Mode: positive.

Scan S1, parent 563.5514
LARGE	282.2796 [C18H36NO+]
SMALL	247.2436 [C18H31+], 248.2481, 265.2540 [C18H33O+], 266.2551, 283.2825, 284.2872, 561.4100
Interpretation: Probably FA 18:1 amide, C18H35NO, as [2M+H]+. Another ion of the same compound would help confirm this. Confidence 0.74. Eluted at 5.2 min.

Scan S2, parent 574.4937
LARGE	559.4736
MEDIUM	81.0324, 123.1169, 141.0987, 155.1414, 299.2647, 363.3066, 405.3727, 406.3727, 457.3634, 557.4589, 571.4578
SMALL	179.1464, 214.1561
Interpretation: Fragments with one fitting formula: 123.1169 C9H15+. Eluted at 6.1 min.

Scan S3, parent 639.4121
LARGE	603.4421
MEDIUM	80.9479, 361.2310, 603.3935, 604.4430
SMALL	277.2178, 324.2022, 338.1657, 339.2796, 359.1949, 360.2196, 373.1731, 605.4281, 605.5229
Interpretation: Losses from the precursor: H2S to 605.4281, 2 H2O to 603.3935. Eluted at 6.2 min.

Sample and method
Sample origin: Homo sapiens
Acquired on: maXis
Title: DrugMetabolism
